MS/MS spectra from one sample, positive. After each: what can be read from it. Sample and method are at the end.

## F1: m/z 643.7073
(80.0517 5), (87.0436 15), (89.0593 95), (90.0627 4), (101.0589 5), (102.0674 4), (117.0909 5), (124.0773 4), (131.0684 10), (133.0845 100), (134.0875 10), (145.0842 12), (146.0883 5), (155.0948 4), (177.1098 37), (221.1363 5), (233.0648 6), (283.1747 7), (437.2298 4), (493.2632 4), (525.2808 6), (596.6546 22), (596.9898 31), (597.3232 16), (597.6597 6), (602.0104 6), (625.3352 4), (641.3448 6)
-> Fragments with one fitting formula: 117.0909 C6H13O2+, 89.0593 C4H9O2+, 87.0436 C4H7O2+. Possible markers: 89.0593 (polyethylene glycol unit). No formula scored well. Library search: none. Elutes at 4.4 min.

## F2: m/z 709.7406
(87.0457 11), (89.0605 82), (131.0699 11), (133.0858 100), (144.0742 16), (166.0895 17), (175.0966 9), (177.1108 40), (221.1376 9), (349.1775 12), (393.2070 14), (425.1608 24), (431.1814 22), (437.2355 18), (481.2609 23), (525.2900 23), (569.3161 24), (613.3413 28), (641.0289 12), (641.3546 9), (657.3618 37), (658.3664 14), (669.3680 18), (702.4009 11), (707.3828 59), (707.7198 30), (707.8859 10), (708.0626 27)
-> Fragments with one fitting formula: 133.0858 C6H13O3+, 131.0699 C6H11O3+. Possible markers: 133.0858 (polyethylene glycol unit). No formula scored well. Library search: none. Elutes at 4.5 min.

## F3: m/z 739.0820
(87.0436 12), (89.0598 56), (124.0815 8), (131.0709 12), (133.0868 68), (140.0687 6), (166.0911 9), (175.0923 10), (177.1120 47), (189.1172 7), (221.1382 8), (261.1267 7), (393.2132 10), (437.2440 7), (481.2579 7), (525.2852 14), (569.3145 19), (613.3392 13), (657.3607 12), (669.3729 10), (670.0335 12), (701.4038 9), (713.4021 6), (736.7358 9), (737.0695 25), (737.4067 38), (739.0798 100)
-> Fragments with one fitting formula: 89.0598 C4H9O2+, 87.0436 C4H7O2+. Possible markers: 89.0598 (polyethylene glycol unit). No formula scored well. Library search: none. Elutes at 4.5 min.

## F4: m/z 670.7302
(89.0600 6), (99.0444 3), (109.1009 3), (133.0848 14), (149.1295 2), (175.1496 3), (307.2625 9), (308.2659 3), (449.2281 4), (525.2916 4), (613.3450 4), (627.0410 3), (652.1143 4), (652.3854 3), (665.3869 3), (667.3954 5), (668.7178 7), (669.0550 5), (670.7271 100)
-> Fragments with one fitting formula: 109.1009 C8H13+, 99.0444 C5H7O2+, 89.0600 C4H9O2+. Possible markers: 89.0600 (polyethylene glycol unit). No formula scored well. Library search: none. Elutes at 6.3 min.

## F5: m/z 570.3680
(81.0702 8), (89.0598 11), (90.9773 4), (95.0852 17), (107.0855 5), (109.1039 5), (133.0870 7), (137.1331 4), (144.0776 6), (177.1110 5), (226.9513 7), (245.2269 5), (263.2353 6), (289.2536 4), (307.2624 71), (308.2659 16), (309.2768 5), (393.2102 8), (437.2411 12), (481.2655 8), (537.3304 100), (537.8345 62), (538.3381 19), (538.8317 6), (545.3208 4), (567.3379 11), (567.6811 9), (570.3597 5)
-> Fragments with one fitting formula: 107.0855 C8H11+, 95.0852 C7H11+, 89.0598 C4H9O2+, 81.0702 C6H9+. No formula scored well. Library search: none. Elutes at 7.8 min.

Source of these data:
Source given for the study: Marine Sediment
MS platform: impact
Material: marine reef sediment
Extract: 50% methanol
Method: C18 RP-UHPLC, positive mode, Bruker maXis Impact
Project: SEED Sediment Samples Dec 2018
